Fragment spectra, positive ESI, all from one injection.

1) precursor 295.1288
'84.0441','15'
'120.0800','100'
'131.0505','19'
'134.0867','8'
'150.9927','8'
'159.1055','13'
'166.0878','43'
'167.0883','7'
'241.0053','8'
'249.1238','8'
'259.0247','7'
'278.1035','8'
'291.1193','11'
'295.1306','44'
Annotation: [M+H]+ of C14H18N2O5; best candidate, uncertain: Glutamylphenylalanine, NC(CCC(=O)NC(Cc1ccccc1)C(=O)O)C(=O)O. Class: Carboxylic acids and derivatives. Retention 1.7 min.
Possible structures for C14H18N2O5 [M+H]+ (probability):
- Glutamylphenylalanine, NC(CCC(=O)NC(Cc1ccccc1)C(=O)O)C(=O)O 56%
- none of these 44%
Fragment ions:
- m/z 84.0441 C4H6NO+
- m/z 120.0800 C8H10N+
- m/z 249.1238 C13H17N2O3+ (loss of CH2O2)
- m/z 278.1035 C14H16NO5+ (loss of NH3)
- m/z 295.1306 C14H19N2O5+ precursor

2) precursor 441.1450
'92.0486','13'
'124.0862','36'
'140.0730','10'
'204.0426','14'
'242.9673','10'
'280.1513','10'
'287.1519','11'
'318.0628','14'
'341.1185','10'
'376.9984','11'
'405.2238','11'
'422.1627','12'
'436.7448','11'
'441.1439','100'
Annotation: Likely formula C18H24N4O7S ([M+H]+, ion C18H25N4O7S+). Retention 1.7 min.
Possible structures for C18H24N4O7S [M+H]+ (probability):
- Cc1cc(C)nc(NS(=O)(=O)c2ccc(NC3OC(CO)C(O)C(O)C3O)cc2)n1 39%
- none of these 61%
Fragment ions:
- m/z 92.0486 C6H6N+
- m/z 124.0862 C6H10N3+
- m/z 341.1185 C15H21N2O5S+
- m/z 441.1439 C18H25N4O7S+ precursor

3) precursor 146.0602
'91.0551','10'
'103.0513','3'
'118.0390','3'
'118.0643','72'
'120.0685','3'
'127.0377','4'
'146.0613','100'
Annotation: Ion formula C9H8NO+; adduct and structure open. This scan alone may not settle the call. Retention 1.6 min.
Fragment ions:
- m/z 91.0551 C7H7+ (loss of C2HNO)
- m/z 118.0643 C8H8N+ (loss of CO)
- m/z 146.0613 C9H8NO+ precursor

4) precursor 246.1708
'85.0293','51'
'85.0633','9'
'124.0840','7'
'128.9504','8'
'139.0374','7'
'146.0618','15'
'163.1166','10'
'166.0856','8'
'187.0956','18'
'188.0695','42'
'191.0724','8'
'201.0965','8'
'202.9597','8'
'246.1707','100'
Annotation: Ion formula probably C12H24NO4+. Retention 1.8 min.

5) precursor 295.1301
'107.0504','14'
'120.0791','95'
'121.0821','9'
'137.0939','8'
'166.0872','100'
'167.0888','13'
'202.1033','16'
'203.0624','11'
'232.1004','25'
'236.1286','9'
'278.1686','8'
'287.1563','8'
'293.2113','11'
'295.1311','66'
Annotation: Mass differences fit C5H7NO3 to 166.0872. Small ions: 166.0872 C9H12NO2+. No formula scored well. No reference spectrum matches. Retention 1.8 min.

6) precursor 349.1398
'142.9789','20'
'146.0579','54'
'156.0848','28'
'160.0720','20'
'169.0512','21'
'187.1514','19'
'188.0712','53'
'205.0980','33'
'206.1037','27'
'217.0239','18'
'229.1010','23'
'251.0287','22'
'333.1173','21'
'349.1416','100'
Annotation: Ion formula probably C17H21N2O6+. Retention 1.5 min.

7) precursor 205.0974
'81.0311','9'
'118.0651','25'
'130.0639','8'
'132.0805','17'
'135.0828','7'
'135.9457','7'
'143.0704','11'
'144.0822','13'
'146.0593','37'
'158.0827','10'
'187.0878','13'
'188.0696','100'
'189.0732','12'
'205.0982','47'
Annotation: Likely formula C11H12N2O2 ([M+H]+, ion C11H13N2O2+). Retention 1.7 min.

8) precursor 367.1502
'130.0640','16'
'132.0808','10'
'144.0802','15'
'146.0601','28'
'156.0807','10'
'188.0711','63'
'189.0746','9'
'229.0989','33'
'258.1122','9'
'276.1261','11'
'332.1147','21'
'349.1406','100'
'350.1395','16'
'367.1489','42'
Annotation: [M+H]+ of C17H22N2O7; probably 1-beta-D-Glucopyranosyl-L-tryptophan, NC(Cc1cn(C2OC(CO)C(O)C(O)C2O)c2ccccc12)C(=O)O or a near isomer. Retention 1.5 min.
Possible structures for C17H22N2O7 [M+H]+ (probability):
- Tryptophan 2-C-mannoside, NC(Cc1c(C2OC(CO)C(O)C(O)C2O)[nH]c2ccccc12)C(=O)O 30%
- 1-beta-D-Glucopyranosyl-L-tryptophan, NC(Cc1cn(C2OC(CO)C(O)C(O)C2O)c2ccccc12)C(=O)O 22%
- O=C(O)C1Cc2c([nH]c3ccccc23)C(C(O)C(O)C(O)C(O)CO)N1 3%
- none of these 45%
Fragment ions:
- m/z 132.0808 C9H10N+
- m/z 144.0802 C10H10N+
- m/z 146.0601 C9H8NO+
- m/z 156.0807 C11H10N+
- m/z 188.0711 C11H10NO2+
- m/z 258.1122 C15H16NO3+
- m/z 332.1147 C17H18NO6+ (loss of H2O + NH3)
- m/z 349.1406 C17H21N2O6+ (loss of H2O)
- m/z 367.1489 C17H23N2O7+ precursor

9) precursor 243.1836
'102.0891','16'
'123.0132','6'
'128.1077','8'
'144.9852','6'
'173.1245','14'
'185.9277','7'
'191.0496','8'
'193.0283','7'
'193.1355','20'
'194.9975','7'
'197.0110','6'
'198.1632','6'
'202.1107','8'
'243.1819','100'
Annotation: Small ions: 128.1077 C7H14NO+. No formula scored well. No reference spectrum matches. Retention 1.6 min.

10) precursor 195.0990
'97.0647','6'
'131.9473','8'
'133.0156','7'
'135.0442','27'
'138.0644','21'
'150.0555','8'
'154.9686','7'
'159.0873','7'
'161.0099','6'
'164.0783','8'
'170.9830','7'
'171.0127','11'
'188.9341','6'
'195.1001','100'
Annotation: Ion formula probably C9H16NaO3+. This scan alone may not settle the call. Retention 1.7 min.

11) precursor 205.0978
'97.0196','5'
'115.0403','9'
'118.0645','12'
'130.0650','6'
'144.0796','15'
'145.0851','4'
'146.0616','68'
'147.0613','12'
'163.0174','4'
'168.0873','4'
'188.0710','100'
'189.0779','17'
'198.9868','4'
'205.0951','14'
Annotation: Ion formula C11H13N2O2+; adduct and structure open. This scan alone may not settle the call. Retention 1.7 min.
Possible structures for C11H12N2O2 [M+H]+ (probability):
- Tryptophan, NC(Cc1c[nH]c2ccccc12)C(=O)O 32%
- 2-(1H-indol-3-ylmethylamino)acetic acid, O=C(O)CNCc1c[nH]c2ccccc12 8%
- none of these 60%
Fragment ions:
- m/z 118.0645 C8H8N+ (loss of C3H5NO2)
- m/z 130.0650 C9H8N+ (loss of C2H5NO2)
- m/z 188.0710 C11H10NO2+ (loss of NH3)
- m/z 189.0779 C11H11NO2+•
- m/z 205.0951 C11H13N2O2+ precursor

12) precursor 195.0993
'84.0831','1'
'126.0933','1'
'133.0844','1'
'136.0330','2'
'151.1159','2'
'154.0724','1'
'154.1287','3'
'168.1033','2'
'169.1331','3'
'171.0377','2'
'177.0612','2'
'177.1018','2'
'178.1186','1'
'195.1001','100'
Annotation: Ion formula probably C9H16NaO3+. This scan alone may not settle the call. Retention 1.8 min.

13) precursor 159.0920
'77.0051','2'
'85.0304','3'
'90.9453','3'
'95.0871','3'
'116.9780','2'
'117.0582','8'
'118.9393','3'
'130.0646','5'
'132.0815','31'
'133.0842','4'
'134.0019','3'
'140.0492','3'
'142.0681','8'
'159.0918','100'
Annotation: Likely formula C10H10N2 ([M+H]+, ion C10H11N2+). This scan alone may not settle the call. Retention 1.6 min.
Possible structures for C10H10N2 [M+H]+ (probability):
- 1,5-Naphthalenediamine, Nc1cccc2c(N)cccc12 30%
- 2-methyl-8-quinolinamine, Cc1ccc2cccc(N)c2n1 6%
- none of these 64%
Fragment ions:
- m/z 117.0582 C8H7N+•
- m/z 130.0646 C9H8N+ (loss of CH3N)
- m/z 132.0815 C9H10N+ (loss of HCN)
- m/z 159.0918 C10H11N2+ precursor

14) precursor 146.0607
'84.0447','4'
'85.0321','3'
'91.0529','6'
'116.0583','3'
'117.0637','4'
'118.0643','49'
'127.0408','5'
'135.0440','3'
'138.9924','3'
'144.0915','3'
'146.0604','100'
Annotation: Ion formula C9H8NO+; adduct and structure open. This scan alone may not settle the call. Retention 1.5 min.
Fragment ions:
- m/z 118.0643 C8H8N+ (loss of CO)
- m/z 146.0604 C9H8NO+ precursor

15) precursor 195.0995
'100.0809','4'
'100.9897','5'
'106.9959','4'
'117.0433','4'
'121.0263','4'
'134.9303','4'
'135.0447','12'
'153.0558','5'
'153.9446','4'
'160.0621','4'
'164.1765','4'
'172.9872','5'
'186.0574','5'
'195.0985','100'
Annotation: Ion formula probably C9H16NaO3+. This scan alone may not settle the call. Retention 1.7 min.

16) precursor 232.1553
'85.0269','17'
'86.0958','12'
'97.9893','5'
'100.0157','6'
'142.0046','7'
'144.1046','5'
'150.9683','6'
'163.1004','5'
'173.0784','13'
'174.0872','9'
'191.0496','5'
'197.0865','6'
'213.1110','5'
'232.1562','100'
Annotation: Small ions: 86.0958 C5H12N+. No formula scored well. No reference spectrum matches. Retention 1.5 min.

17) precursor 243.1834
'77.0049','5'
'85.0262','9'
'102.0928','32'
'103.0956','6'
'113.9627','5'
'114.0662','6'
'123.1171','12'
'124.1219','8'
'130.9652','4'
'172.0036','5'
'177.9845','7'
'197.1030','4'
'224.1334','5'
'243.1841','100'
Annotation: Small ions: 123.1171 C9H15+, 114.0662 C4H8N3O+. No formula scored well. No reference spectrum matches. Retention 1.7 min.

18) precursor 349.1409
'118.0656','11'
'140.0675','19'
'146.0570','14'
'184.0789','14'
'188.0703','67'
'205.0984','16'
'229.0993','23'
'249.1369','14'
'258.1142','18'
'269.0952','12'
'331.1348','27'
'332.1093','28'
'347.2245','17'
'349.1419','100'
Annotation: Small ions: 118.0656 C8H8N+. No formula scored well. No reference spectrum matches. Retention 1.5 min.

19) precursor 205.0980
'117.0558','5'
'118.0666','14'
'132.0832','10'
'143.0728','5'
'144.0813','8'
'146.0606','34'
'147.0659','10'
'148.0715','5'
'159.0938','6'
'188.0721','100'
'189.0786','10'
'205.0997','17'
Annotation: Ion formula C11H13N2O2+; adduct and structure open. This scan alone may not settle the call. Retention 1.7 min.

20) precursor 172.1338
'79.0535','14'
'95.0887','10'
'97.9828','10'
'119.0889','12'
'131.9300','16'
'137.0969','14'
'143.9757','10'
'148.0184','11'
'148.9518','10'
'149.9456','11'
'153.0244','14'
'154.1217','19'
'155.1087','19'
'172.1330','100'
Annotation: Likely formula C9H17NO2 ([M+H]+, ion C9H18NO2+). Retention 1.7 min.

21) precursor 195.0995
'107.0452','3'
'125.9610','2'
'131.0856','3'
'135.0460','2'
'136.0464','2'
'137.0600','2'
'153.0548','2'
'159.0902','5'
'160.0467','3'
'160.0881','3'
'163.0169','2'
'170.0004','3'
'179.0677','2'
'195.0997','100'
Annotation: Ion formula probably C9H16NaO3+. This scan alone may not settle the call. Retention 1.8 min.

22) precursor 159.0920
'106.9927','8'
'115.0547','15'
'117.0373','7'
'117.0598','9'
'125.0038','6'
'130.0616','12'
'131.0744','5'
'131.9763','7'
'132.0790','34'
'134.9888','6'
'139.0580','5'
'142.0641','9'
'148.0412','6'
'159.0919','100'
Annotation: Likely formula C10H10N2 ([M+H]+, ion C10H11N2+). Retention 1.5 min.

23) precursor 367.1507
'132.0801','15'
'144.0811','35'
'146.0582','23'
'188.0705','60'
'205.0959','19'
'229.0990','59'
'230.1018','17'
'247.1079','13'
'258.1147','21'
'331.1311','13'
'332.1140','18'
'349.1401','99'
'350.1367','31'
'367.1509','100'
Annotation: Ion formula probably C17H23N2O7+. Retention 1.5 min.
Possible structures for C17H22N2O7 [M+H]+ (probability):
- N-(1-Deoxy-1-fructosyl)tryptophan, O=C(O)C(Cc1c[nH]c2ccccc12)NCC1(O)OC(CO)C(O)C1O 19%
- O=C(O)C(Cc1c[nH]c2ccccc12)NCC(=O)C(O)C(O)C(O)CO 11%
- none of these 70%
Fragment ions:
- m/z 132.0801 C9H10N+
- m/z 144.0811 C10H10N+
- m/z 188.0705 C11H10NO2+
- m/z 247.1079 C13H15N2O3+
- m/z 332.1140 C17H18NO6+ (loss of H2O + NH3)
- m/z 349.1401 C17H21N2O6+ (loss of H2O)
- m/z 367.1509 C17H23N2O7+ precursor

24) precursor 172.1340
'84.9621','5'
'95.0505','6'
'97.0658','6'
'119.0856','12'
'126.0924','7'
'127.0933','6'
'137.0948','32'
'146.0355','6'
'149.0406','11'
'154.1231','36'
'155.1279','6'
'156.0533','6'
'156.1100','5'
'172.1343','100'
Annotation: Likely formula C9H17NO2 ([M+H]+, ion C9H18NO2+). Retention 1.6 min.

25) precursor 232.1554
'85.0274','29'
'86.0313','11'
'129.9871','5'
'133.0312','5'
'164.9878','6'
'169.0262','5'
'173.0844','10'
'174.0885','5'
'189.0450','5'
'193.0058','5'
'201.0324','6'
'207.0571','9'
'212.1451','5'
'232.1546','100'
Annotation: Ion formula probably C11H22NO4+. Retention 1.5 min.

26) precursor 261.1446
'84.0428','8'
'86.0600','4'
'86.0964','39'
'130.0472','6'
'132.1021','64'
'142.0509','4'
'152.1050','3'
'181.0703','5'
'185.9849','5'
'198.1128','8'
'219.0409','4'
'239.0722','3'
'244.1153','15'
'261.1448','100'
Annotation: [M+H]+ of C11H20N2O5; a weak lead is gamma-Glutamylleucine, CC(C)CC(NC(=O)CCC(N)C(=O)O)C(=O)O or something close to it. This scan alone may not settle the call. Retention 1.6 min.
Possible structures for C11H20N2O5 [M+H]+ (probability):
- gamma-Glutamylleucine, CC(C)CC(NC(=O)CCC(N)C(=O)O)C(=O)O 39%
- gamma-Glu-Ile, CCC(C)C(NC(=O)CCC(N)C(=O)O)C(=O)O 21%
- 2-[[(4S)-4-amino-4-carboxybutanoyl]amino]hexanoic acid, CCCCC(NC(=O)CCC(N)C(=O)O)C(=O)O 6%
- none of these 34%
Fragment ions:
- m/z 86.0600 C4H8NO+
- m/z 86.0964 C5H12N+
- m/z 132.1021 C6H14NO2+
- m/z 142.0509 C6H8NO3+
- m/z 198.1128 C10H16NO3+ (loss of CH5NO2)
- m/z 261.1448 C11H21N2O5+ precursor

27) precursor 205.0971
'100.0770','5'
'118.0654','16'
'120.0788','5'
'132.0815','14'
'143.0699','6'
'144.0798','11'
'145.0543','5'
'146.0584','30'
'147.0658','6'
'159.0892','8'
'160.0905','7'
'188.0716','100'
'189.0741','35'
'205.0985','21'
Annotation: Likely Tryptophan, NC(Cc1c[nH]c2ccccc12)C(=O)O (C11H12N2O2, [M+H]+). This scan alone may not settle the call. Retention 1.5 min.
Possible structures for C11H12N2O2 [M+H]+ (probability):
- Tryptophan, NC(Cc1c[nH]c2ccccc12)C(=O)O 87%
- none of these 13%
Fragment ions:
- m/z 118.0654 C8H8N+ (piece *c1c[nH]c2ccccc12)
- m/z 132.0815 C9H10N+ (piece *Cc1c[nH]c2ccccc12)
- m/z 188.0716 C11H10NO2+ (loss of NH3)
- m/z 205.0985 C11H13N2O2+ precursor

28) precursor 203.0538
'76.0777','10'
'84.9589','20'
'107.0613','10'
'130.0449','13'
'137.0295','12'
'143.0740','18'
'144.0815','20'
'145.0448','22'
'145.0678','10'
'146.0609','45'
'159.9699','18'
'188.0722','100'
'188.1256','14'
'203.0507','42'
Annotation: Ion formula C7H8N4NaO2+; adduct and structure open. This ion alone may not settle the call. Some main peaks are unassigned, so the spectrum may be mixed. Retention 1.5 min.

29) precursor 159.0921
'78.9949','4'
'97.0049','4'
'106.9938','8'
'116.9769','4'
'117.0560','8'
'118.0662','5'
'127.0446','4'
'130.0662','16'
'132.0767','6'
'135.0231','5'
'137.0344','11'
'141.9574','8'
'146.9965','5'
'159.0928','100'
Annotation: Ion formula C10H11N2+; adduct and structure open. This scan alone may not settle the call. Retention 1.5 min.

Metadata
Sample origin: Homo sapiens
Acquired on: maXis 4G
Preparation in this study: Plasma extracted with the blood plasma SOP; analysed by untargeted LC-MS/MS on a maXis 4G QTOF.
Clinical group: liver cirrhosis
Material: blood plasma
Data set: Nobel twin study blood plasma
MassIVE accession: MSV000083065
